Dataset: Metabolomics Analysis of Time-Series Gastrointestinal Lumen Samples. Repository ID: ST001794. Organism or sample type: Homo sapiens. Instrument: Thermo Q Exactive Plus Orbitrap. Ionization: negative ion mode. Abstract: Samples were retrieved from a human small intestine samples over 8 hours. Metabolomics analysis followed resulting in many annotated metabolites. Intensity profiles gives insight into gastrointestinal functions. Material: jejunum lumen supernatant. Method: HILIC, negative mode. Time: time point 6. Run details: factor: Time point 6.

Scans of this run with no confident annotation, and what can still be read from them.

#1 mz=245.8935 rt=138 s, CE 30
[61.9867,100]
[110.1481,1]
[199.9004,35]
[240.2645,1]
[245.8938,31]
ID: Ion formula probably C7H2BrClNO2-. Much of the strong signal is not assigned to this ion.

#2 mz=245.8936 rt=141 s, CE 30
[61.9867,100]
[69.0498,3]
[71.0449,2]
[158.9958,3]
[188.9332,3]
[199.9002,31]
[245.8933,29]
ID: Ion formula probably C7H2BrClNO2-. This scan alone may not settle the call. Much of the strong signal is not assigned to this ion.

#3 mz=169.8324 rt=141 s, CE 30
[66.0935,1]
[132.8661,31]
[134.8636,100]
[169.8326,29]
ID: Reads as inorganic or metal-containing ion. This scan alone may not settle the call.

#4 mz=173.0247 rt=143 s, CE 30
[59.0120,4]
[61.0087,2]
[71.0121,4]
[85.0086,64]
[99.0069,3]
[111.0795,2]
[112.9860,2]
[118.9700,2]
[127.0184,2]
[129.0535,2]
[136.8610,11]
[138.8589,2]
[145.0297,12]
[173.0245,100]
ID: Mass differences fit CO to 145.0297. Fragments with one fitting formula: 71.0121 C3H3O2-, 59.0120 C2H3O2-.

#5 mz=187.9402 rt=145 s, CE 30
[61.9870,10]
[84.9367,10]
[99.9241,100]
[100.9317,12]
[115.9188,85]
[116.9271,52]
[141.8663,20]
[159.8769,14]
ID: Reads as inorganic or metal-containing ion.

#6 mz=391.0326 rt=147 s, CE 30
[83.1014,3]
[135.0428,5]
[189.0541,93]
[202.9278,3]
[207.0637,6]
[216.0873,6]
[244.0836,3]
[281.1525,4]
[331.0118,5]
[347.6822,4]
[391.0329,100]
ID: Likely formula C14H16O11S ([M-H]-, ion C14H15O11S-).
Peak assignments: 135.0428 C8H7O2-; 189.0541 C11H9O3-; 207.0637 C11H11O4- (C3H4O7S lost); 331.0118 C12H11O9S- (C2H4O2 lost); 391.0329 C14H15O11S- precursor

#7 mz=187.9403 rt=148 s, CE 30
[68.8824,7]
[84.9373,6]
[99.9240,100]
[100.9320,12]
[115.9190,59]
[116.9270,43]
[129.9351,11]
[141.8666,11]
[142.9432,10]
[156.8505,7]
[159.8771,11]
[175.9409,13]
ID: Reads as inorganic or metal-containing ion.

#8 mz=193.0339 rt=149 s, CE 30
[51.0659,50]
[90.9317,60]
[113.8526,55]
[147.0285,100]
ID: The ion is C6H9O7-. Much of the strong signal is not assigned to this ion.

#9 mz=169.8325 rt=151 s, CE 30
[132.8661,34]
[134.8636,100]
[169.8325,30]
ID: Reads as inorganic or metal-containing ion. This scan alone may not settle the call.

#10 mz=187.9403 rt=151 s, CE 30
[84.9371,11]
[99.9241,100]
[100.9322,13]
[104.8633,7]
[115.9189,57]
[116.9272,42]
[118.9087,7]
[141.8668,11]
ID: Reads as inorganic or metal-containing ion.

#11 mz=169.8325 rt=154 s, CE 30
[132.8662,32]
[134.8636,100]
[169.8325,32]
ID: Reads as inorganic or metal-containing ion. This scan alone may not settle the call.

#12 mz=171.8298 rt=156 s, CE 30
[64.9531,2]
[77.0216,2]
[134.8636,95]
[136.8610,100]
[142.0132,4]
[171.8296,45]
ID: Reads as inorganic or metal-containing ion. This scan alone may not settle the call.

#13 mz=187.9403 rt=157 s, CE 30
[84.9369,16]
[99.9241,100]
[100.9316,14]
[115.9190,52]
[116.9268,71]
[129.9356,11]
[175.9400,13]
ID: Reads as inorganic or metal-containing ion.

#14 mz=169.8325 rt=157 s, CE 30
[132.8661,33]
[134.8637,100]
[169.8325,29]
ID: Reads as inorganic or metal-containing ion. This scan alone may not settle the call.

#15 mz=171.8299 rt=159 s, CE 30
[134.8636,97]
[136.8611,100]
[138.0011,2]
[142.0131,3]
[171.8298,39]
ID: Reads as inorganic or metal-containing ion. This scan alone may not settle the call.
